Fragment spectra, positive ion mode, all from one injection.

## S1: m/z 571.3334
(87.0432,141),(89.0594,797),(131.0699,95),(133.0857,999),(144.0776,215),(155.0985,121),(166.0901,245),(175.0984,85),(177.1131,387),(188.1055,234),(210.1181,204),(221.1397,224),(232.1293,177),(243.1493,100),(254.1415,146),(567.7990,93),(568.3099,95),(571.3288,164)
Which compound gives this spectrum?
Small ions: 89.0594 C4H9O2+, 87.0432 C4H7O2+. Eluted at 3.5 min.

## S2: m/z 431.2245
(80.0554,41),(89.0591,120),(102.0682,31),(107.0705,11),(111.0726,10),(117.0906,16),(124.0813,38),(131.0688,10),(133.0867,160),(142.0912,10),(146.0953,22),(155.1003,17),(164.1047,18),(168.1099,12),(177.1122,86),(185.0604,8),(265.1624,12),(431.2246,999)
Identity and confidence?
The ion is C19H36NaO9+. This ion alone may not settle the call. Eluted at 3.7 min.

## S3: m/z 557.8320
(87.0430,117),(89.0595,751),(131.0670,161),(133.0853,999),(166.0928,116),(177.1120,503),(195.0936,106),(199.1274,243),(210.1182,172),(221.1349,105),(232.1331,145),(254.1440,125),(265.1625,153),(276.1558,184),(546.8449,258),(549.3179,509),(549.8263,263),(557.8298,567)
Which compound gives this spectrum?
Small ions: 89.0595 C4H9O2+, 87.0430 C4H7O2+. Eluted at 3.5 min.

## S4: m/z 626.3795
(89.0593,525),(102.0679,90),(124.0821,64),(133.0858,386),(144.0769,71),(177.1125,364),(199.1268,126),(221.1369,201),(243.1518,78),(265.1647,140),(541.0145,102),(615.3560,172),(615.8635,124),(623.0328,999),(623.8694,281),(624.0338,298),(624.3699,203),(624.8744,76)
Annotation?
Small ions: 89.0593 C4H9O2+. Eluted at 3.6 min.

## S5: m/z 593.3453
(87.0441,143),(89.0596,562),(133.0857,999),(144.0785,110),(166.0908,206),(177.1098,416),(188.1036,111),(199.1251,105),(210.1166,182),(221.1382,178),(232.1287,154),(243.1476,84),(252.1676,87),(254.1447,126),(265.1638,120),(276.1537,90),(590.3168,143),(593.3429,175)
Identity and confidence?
Small ions: 89.0596 C4H9O2+, 87.0441 C4H7O2+. Eluted at 3.6 min.

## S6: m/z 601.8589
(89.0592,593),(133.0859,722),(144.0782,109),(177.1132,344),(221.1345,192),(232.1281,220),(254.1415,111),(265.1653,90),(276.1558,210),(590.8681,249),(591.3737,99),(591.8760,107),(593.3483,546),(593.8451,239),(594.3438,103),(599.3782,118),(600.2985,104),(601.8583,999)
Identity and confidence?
Small ions: 89.0592 C4H9O2+. Eluted at 3.6 min.

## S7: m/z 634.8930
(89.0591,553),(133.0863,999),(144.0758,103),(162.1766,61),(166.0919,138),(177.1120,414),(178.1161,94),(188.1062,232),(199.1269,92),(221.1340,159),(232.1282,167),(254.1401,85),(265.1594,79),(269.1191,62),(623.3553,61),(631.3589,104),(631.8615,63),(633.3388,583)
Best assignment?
Small ions: 144.0758 C5H10N3O2+, 89.0591 C4H9O2+. Eluted at 3.6 min.

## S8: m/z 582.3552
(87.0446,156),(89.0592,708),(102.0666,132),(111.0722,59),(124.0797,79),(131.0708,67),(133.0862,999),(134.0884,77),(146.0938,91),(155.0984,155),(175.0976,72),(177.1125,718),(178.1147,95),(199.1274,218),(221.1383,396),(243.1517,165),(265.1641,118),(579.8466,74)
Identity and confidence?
Small ions: 131.0708 C6H11O3+, 89.0592 C4H9O2+, 87.0446 C4H7O2+. Eluted at 3.6 min.

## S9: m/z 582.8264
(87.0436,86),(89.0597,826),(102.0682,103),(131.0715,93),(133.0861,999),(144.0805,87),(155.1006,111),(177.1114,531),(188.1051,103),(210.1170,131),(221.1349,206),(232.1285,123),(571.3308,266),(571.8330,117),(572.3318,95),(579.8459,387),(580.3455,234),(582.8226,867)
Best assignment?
Small ions: 144.0805 C10H10N+, 89.0597 C4H9O2+, 87.0436 C4H7O2+. Eluted at 3.6 min.

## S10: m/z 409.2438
(80.0520,27),(89.0596,45) (C4H9O2+),(107.0865,29),(125.0946,29),(133.0910,30),(197.1159,81) (C11H17O3+),(201.0737,29),(215.1286,999) (C11H19O4+ loss of C8H18O5),(216.1326,113),(233.0419,28),(239.1586,34),(254.0657,34),(259.1511,84),(347.2081,53),(350.9218,28),(391.2348,233),(393.2045,29),(394.9690,28)
What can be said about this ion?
Likely formula C19H36O9 ([M+H]+, ion C19H37O9+). This scan alone may not settle the call. Eluted at 3.7 min.
Ranked candidates for C19H36O9 [M+H]+: 18% O=C(O)CCCCCCCC(=O)OCCOCCOCCOCCOCCO (in silico); 82% none of these

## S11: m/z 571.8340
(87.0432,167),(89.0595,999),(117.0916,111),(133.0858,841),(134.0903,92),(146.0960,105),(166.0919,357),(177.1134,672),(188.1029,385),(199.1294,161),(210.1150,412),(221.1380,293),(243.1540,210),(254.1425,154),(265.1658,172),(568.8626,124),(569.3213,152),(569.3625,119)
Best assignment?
Small ions: 146.0960 C10H12N+, 117.0916 C6H13O2+, 89.0595 C4H9O2+, 87.0432 C4H7O2+. Eluted at 3.6 min.

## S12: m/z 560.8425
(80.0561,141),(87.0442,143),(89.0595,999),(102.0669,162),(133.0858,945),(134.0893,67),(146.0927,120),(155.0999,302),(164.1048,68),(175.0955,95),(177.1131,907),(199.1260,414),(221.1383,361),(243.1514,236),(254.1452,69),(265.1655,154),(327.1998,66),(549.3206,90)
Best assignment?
Small ions: 89.0595 C4H9O2+, 87.0442 C4H7O2+. Eluted at 3.5 min.

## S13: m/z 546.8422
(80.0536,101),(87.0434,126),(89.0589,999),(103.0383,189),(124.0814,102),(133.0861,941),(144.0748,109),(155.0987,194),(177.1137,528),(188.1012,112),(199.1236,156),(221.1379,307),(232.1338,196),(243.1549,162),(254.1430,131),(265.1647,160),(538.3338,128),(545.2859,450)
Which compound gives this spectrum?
Small ions: 103.0383 C4H7O3+, 89.0589 C4H9O2+, 87.0434 C4H7O2+. Eluted at 3.5 min.

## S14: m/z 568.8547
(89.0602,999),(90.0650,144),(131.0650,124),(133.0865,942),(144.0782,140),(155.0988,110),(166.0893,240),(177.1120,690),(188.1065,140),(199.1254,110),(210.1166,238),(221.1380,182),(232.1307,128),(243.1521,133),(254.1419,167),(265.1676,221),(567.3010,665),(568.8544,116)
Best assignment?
Small ions: 89.0602 C4H9O2+. Eluted at 3.6 min.

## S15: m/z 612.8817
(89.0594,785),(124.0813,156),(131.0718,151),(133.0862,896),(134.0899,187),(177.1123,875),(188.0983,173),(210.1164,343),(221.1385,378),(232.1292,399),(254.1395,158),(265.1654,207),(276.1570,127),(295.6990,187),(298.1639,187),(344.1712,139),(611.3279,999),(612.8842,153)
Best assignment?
Small ions: 89.0594 C4H9O2+. Eluted at 3.6 min.

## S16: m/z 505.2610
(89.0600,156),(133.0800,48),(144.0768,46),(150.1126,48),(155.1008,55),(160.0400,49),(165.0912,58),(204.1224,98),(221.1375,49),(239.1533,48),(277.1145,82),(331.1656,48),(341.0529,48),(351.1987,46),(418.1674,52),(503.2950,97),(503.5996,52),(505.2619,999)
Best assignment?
Small ions: 150.1126 C6H16NO3+, 89.0600 C4H9O2+. Eluted at 3.5 min.

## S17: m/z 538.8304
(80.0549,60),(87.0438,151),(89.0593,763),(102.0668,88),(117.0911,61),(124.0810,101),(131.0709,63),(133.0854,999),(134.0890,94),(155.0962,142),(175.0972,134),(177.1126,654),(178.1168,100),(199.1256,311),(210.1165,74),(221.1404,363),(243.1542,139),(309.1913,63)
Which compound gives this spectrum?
Small ions: 131.0709 C6H11O3+, 117.0911 C6H13O2+, 89.0593 C4H9O2+, 87.0438 C4H7O2+. Eluted at 3.5 min.

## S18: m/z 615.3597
(80.0544,169),(87.0444,200) (C4H7O2+),(89.0600,999) (C4H9O2+),(131.0752,118),(133.0856,513),(134.0928,118),(155.0999,197),(166.0890,320),(177.1112,369),(188.1013,226),(201.1076,167),(221.1391,122) (C10H21O5+),(232.1310,110),(238.1641,110),(252.1665,120),(254.1410,371),(599.2481,118),(613.3450,216)
What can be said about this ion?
Tentative composition C28H55O14+. Eluted at 3.6 min.
Ranked candidates for C28H56O15 [M+H-H2O]+: 14% COC(=O)CCOCCOCCOCCOCCOCCOCCOCCOCCOCCOCCOCCOCCO; 86% none of these

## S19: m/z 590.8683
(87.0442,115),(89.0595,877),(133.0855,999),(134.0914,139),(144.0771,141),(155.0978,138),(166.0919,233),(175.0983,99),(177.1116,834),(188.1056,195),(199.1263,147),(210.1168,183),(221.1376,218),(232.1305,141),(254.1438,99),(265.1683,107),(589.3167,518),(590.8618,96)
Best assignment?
Small ions: 89.0595 C4H9O2+, 87.0442 C4H7O2+. Eluted at 3.6 min.

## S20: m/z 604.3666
(87.0438,100) (C4H7O2+),(89.0592,696) (C4H9O2+),(102.0685,156),(124.0802,111),(133.0855,999),(146.0940,84),(155.1008,92),(175.0981,114) (C11H13NO+•),(177.1115,651),(199.1264,214),(221.1387,422) (C10H21O5+),(243.1559,167),(254.1401,117),(265.1657,143) (C15H23NO3+•),(593.3426,85),(593.8370,85),(601.8610,170),(602.3593,168)
Identity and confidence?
Tentative composition C30H54NO11+. This scan alone may not settle the call. Eluted at 3.6 min.

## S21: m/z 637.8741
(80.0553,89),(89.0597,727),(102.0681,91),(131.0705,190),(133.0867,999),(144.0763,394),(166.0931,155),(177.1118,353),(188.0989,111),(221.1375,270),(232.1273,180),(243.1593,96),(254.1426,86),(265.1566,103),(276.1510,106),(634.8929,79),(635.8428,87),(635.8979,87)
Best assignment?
Small ions: 131.0705 C6H11O3+, 89.0597 C4H9O2+. Eluted at 3.6 min.

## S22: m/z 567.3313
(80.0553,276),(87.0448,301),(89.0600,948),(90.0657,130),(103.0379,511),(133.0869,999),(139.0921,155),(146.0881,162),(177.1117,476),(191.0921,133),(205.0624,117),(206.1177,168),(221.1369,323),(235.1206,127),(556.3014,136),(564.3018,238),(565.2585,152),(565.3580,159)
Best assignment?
Small ions: 103.0379 C4H7O3+, 89.0600 C4H9O2+, 87.0448 C4H7O2+. Eluted at 3.6 min.

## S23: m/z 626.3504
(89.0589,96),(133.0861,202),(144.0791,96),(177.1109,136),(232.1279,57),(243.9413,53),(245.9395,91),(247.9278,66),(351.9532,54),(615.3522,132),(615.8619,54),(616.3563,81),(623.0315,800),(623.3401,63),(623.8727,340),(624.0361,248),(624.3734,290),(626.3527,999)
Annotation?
Tentative composition C30H53NNaO11+. This ion alone may not settle the call. Some main peaks are unassigned, so the spectrum may be mixed. Eluted at 3.6 min.

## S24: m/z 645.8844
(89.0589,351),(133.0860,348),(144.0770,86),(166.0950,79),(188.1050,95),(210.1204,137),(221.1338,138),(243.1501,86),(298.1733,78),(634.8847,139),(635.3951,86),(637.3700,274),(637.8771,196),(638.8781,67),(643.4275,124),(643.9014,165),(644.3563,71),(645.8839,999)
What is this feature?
Small ions: 89.0589 C4H9O2+. Eluted at 3.6 min.

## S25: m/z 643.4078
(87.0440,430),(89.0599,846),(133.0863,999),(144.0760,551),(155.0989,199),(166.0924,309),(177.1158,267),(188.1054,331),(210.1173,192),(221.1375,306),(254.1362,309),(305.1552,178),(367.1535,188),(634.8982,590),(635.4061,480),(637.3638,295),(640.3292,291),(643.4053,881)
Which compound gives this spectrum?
Tentative composition C34H59O11+. This scan alone may not settle the call. Some main peaks are unassigned, so the spectrum may be mixed. Eluted at 3.7 min.

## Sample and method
Sample origin: Homo sapiens
MS platform: maXis impact HD
Study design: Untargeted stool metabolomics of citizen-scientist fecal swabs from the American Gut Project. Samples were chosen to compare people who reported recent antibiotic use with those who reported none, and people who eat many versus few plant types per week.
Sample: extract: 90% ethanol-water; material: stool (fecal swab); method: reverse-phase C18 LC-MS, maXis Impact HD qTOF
Title: American Gut Phase 1 - Metabolomics
MassIVE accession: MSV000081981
